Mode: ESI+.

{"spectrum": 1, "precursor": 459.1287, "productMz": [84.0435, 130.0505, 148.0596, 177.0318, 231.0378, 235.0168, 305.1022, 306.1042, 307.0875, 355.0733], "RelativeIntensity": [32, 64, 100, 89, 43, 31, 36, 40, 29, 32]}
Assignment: By mass alone: 84.0435 C4H6NO+. RT = 42 s

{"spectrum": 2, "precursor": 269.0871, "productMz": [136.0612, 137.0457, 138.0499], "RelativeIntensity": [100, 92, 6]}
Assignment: Likely Inosine, O=c1nc[nH]c2c1ncn2C1OC(CO)C(O)C1O (C10H12N4O5, [M+H]+). RT = 43 s

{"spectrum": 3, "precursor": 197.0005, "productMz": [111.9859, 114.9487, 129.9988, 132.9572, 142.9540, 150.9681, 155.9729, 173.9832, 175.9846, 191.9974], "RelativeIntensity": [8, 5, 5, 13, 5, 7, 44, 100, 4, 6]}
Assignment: Likely inorganic or metal-containing ion. Confidence 0.80. RT = 43 s

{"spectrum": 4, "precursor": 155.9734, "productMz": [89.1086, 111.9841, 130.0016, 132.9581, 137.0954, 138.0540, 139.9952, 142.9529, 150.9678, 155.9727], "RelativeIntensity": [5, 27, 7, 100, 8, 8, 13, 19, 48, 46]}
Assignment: Likely inorganic or metal-containing ion. Confidence 0.80. RT = 43 s

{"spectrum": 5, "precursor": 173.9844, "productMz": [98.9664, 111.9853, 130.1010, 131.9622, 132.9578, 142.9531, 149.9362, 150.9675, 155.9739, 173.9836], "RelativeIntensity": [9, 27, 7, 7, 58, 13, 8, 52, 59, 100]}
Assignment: Likely inorganic or metal-containing ion. Confidence 0.80. RT = 44 s

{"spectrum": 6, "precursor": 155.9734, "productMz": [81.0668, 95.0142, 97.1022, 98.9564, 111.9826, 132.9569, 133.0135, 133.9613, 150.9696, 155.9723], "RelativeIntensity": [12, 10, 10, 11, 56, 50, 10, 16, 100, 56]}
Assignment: Likely inorganic or metal-containing ion. Confidence 0.80. RT = 45 s

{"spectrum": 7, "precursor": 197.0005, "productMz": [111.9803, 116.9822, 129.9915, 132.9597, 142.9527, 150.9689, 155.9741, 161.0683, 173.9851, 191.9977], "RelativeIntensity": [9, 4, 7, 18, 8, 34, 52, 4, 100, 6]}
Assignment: Likely inorganic or metal-containing ion. Confidence 0.80. RT = 45 s

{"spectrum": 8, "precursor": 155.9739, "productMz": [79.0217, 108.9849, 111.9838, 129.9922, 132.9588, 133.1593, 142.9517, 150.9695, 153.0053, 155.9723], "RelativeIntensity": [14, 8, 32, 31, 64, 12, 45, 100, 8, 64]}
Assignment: Likely inorganic or metal-containing ion. Confidence 0.80. RT = 45 s

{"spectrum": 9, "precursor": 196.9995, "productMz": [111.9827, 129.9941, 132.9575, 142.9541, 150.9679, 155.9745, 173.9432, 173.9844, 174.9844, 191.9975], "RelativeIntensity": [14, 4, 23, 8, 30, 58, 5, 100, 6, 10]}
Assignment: Likely inorganic or metal-containing ion. Confidence 0.80. RT = 45 s

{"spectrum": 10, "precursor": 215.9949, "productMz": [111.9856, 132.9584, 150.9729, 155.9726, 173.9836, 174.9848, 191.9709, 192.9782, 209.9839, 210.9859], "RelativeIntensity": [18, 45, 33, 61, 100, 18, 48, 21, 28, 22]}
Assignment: Likely inorganic or metal-containing ion. Confidence 0.80. RT = 46 s

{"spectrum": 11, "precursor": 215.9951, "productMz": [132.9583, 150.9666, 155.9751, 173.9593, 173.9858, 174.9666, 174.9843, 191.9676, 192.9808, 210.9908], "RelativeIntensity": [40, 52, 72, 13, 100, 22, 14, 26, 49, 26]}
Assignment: Likely inorganic or metal-containing ion. Confidence 0.80. RT = 47 s

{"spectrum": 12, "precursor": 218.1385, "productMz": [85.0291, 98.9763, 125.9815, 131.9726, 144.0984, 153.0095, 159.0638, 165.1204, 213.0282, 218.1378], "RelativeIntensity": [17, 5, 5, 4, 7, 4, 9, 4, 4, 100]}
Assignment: Ion formula C10H20NO4+; adduct and structure open. RT = 48 s

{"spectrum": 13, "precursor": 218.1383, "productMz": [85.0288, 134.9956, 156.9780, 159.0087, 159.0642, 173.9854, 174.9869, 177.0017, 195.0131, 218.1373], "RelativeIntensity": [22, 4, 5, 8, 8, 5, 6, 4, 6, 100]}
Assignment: Ion formula C10H20NO4+; adduct and structure open. RT = 50 s

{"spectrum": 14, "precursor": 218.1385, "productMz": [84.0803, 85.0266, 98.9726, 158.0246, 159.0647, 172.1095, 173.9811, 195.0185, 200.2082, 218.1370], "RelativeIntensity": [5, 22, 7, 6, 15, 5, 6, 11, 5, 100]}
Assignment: Ion formula C10H20NO4+; adduct and structure open. RT = 51 s

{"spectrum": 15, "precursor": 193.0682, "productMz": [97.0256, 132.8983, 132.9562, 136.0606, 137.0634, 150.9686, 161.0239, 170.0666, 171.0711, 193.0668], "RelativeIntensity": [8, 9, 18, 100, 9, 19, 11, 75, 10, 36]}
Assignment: No confident match or formula. RT = 53 s

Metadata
Source: Mus musculus
MS platform: Bruker impact HD (Q-TOF)
Time: embryonic day 15.5
Dataset: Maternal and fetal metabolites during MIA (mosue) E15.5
Tags: pregnancy, microbiome, fetomaternal, E15.5
MassIVE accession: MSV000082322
